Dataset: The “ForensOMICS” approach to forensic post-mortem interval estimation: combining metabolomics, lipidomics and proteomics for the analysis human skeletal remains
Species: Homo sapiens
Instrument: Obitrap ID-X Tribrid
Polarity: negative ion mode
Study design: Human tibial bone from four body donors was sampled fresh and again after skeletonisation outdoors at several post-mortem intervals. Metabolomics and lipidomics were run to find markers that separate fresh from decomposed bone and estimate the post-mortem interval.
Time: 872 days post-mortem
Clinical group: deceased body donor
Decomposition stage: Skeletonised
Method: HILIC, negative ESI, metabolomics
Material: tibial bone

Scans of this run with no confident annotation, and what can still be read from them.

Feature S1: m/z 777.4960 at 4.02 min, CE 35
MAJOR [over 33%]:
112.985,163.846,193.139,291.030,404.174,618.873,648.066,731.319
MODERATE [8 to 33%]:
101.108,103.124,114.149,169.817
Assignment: Unknown.

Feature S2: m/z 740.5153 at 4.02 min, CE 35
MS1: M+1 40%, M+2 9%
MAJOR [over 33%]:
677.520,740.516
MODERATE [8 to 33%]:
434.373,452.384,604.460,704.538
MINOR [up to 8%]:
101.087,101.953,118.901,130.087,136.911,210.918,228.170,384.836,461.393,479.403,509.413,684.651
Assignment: Precursor loses HCl to 704.538.

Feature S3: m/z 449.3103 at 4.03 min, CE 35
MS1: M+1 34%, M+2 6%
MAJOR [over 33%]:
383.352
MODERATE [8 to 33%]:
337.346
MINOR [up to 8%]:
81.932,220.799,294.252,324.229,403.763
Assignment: Ranked ion formulas (unconfirmed): C24H49O3S2- 0.20.

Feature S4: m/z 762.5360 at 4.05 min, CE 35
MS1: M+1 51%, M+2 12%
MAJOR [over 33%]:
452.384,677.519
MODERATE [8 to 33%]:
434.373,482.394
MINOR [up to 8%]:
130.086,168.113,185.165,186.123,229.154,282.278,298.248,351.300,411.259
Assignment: Unknown.

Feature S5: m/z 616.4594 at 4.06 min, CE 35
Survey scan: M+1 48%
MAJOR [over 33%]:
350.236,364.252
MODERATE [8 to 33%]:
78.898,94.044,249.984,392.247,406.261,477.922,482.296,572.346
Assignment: Ion formula probably C34H66NO6S-. (p = 0.70).
Fragment ions: 406.261 C20H40NO5S-; 364.252 C18H38NO4S-; 350.236 C17H36NO4S-

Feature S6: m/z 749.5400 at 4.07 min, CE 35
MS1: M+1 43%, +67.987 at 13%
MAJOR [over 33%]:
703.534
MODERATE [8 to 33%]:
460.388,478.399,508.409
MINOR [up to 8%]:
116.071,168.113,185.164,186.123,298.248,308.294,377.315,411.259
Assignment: Ion formula probably C41H73N4O8-. (p = 0.55).
Fragment ions: 703.534 C40H71N4O6- (loss of CH2O2); 508.409 C29H54N3O4-; 478.399 C28H52N3O3-; 460.388 C28H50N3O2-; 411.259 C20H35N4O5-; 308.294 C20H38NO-; 186.123 C8H16N3O2-; 168.113 C8H14N3O-; 116.071 C5H10NO2-

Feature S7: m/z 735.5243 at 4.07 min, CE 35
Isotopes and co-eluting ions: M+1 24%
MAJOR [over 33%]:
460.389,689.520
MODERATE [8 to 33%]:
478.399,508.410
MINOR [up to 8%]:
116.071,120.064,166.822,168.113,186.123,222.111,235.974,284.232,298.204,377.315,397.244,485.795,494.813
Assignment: Ranked ion formulas (unconfirmed): C40H71N4O8- 0.33.

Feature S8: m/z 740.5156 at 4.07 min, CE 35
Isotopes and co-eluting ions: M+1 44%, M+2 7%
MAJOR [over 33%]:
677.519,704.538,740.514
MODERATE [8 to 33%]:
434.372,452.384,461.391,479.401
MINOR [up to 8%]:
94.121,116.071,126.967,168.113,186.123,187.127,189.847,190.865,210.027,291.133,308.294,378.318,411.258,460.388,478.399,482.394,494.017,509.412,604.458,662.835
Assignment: Precursor loses HCl to 704.538.

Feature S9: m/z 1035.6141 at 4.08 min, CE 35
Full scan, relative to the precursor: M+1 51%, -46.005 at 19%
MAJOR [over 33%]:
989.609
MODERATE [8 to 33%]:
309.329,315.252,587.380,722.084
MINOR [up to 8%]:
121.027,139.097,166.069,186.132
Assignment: Ion formula probably C56H92O15P-. (p = 0.62).
Fragment ions: 989.609 C55H90O13P- (loss of CH2O2); 315.252 C18H35O4-

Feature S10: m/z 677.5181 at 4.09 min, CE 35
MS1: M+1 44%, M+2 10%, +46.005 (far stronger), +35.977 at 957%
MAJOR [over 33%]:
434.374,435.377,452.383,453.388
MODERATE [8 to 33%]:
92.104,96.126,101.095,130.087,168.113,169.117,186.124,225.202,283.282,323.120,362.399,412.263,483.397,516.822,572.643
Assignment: No confident match or formula.

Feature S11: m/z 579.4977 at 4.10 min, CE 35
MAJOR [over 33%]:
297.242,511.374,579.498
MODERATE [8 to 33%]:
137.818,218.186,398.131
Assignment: Ion formula probably C36H67O5-. A better scan would help confirm this.

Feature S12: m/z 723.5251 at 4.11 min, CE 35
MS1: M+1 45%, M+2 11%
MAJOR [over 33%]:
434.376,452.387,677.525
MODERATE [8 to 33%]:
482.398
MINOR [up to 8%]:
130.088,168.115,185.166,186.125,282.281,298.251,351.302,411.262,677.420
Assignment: Ion formula probably C39H71N4O8-.

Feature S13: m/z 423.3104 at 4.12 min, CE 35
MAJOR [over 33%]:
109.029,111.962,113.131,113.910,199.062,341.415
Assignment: Ion formula probably C25H43O5-. A better scan would help confirm this. Much of the strong signal is not assigned to this ion.

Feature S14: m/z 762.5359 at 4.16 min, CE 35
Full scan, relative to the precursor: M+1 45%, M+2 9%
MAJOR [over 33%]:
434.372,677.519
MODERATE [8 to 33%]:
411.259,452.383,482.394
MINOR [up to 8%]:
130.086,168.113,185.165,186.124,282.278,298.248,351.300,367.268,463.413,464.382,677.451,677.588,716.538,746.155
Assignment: Unassigned.

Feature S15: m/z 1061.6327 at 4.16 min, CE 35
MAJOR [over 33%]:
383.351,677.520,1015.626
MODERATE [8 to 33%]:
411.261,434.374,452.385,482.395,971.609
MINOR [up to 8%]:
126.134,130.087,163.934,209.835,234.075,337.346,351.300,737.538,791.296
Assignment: Precursor loses CH2O2 to 1015.626. The spectrum may be mixed.
